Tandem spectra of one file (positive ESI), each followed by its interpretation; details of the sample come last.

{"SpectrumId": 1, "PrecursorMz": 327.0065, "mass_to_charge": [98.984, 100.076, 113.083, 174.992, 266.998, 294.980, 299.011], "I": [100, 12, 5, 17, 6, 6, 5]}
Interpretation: Tentative composition C9H19Cl3O4P+. Class: Organic phosphoric acids and derivatives. A better scan would help confirm this. RT 29.0 min.
Ranked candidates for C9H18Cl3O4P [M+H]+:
0.25 Tris(1-chloro-2-propyl)phosphate, CC(CCl)OP(=O)(OC(C)CCl)OC(C)CCl
0.03 Tris(2-chloropropyl) phosphate, CC(Cl)COP(=O)(OCC(C)Cl)OCC(C)Cl
0.72 other
Fragment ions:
294.980 = C8H15Cl3O3P+ (loss of CH4O)
299.011 = C8H19Cl3O3P+ (loss of CO)

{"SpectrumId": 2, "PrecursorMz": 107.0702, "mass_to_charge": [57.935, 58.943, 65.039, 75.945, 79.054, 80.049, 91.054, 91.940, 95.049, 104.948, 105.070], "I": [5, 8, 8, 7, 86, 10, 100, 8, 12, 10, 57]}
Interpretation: The ion is C4H11O3+. A better scan would help confirm this. RT 29.0 min.

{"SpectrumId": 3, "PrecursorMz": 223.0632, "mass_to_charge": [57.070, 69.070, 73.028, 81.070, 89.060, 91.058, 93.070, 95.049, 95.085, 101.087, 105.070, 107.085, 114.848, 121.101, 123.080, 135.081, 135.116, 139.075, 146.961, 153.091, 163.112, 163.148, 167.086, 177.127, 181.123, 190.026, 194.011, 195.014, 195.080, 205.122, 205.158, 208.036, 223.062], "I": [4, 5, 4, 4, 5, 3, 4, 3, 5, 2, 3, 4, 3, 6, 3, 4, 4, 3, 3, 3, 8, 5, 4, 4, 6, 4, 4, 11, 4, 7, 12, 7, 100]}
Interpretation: Low-mass fragments fit 107.085 C8H11+, 105.070 C8H9+, 95.085 C7H11+, 93.070 C7H9+, 89.060 C4H9O2+, 81.070 C6H9+, 73.028 C3H5O2+, 69.070 C5H9+, 57.070 C4H9+. Often a marker: 89.060 (polyethylene glycol unit); isomers are possible. Formula: undetermined. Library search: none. RT 29.0 min.

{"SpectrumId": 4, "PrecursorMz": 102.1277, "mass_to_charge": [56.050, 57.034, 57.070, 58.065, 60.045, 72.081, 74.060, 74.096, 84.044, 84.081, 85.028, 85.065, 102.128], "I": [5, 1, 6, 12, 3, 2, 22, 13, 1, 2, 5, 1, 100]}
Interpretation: Likely formula C6H15N ([M+H]+, ion C6H16N+). RT 29.0 min.

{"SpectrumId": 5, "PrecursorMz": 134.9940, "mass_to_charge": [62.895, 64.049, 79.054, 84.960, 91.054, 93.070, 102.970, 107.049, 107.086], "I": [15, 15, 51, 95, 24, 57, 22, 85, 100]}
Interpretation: Formula: undetermined. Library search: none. RT 29.0 min.

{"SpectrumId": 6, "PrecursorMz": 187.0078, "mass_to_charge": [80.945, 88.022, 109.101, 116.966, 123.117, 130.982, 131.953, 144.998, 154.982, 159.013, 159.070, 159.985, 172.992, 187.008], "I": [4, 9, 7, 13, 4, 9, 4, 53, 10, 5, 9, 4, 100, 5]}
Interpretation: Neutral losses: C2H2O to 144.998. Formula: undetermined. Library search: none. RT 29.0 min.

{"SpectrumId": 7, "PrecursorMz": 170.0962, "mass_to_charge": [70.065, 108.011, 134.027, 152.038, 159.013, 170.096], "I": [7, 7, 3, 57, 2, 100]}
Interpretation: Probably not a sample metabolite as such: calcium adduct ion, CaC6H16N3+. RT 29.0 min.

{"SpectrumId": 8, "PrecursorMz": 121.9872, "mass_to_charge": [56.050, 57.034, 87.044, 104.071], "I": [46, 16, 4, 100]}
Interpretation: Formula: undetermined. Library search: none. RT 29.0 min.

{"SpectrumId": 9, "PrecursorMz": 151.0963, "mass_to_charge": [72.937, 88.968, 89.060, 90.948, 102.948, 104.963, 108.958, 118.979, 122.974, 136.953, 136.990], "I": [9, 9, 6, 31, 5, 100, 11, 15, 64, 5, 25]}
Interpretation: Likely formula C6H14O4 ([M+H]+, ion C6H15O4+). Some main peaks are unassigned, so the spectrum may be mixed. RT 29.0 min.

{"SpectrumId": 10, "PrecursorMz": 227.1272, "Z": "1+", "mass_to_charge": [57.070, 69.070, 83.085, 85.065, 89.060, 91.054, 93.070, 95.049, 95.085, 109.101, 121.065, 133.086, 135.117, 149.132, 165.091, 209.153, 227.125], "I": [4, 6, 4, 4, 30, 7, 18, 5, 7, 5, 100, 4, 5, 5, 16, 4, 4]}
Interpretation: Likely formula C12H18O4 ([M+H]+, ion C12H19O4+). RT 29.0 min.
Ranked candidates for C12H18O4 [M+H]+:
0.29 2-[2-(2-phenoxyethoxy)ethoxy]ethanol, OCCOCCOCCOc1ccccc1
0.71 other
Fragment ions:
57.070 = C4H9+
69.070 = C5H9+
83.085 = C6H11+
85.065 = C5H9O+
89.060 = C4H9O2+
91.054 = C7H7+
93.070 = C7H9+
95.049 = C6H7O+
95.085 = C7H11+
109.101 = C8H13+
121.065 = C8H9O+
133.086 = C6H13O3+ (loss of C6H6O)
135.117 = C10H15+ (loss of C2H4O4)
149.132 = C11H17+ (loss of CH2O4)
165.091 = C10H13O2+ (loss of C2H6O2)
227.125 = precursor

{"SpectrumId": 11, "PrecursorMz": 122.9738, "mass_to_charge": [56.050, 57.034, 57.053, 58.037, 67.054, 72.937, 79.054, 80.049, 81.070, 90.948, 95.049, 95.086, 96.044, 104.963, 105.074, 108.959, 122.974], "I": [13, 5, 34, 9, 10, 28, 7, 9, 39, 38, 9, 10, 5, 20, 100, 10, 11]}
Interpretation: Neutral losses: H2O to 104.963, CH4O to 90.948. Formula: undetermined. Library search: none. RT 28.9 min.

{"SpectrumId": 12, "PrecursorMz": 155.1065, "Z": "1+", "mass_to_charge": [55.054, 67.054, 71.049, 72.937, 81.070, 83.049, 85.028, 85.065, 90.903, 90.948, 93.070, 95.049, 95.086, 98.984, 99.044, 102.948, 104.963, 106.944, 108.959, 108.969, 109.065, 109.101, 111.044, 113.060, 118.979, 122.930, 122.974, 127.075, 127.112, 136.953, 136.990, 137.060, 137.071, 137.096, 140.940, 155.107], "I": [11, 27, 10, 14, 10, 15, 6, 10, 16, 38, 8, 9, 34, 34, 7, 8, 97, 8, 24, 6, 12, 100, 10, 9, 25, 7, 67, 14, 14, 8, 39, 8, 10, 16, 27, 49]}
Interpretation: Likely formula C9H14O2 ([M+H]+, ion C9H15O2+). RT 29.0 min.

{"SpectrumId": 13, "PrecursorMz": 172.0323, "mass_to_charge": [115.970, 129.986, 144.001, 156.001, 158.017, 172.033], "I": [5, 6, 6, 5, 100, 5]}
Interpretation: Likely metal adduct ion. RT 29.0 min.

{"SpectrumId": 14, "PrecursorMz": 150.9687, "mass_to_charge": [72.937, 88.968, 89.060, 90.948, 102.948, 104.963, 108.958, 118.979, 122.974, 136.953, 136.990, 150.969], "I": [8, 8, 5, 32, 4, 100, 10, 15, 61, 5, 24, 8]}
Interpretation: Likely inorganic or metal-containing ion. RT 28.9 min.

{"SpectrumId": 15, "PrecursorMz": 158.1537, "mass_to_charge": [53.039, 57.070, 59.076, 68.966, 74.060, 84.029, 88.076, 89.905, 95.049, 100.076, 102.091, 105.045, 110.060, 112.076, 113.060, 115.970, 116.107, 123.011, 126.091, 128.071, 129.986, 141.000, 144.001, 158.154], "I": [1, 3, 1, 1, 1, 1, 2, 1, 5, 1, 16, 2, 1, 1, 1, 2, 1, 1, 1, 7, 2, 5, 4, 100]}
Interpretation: Tentative composition C9H20NO+. RT 28.9 min.

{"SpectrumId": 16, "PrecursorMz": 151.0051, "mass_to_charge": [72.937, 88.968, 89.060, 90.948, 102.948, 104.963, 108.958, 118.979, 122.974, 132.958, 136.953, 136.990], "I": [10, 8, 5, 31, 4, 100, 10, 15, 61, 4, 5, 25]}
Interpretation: Likely inorganic or metal-containing ion. RT 29.0 min.

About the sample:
Acquired on: Q Exactive HF
Preparation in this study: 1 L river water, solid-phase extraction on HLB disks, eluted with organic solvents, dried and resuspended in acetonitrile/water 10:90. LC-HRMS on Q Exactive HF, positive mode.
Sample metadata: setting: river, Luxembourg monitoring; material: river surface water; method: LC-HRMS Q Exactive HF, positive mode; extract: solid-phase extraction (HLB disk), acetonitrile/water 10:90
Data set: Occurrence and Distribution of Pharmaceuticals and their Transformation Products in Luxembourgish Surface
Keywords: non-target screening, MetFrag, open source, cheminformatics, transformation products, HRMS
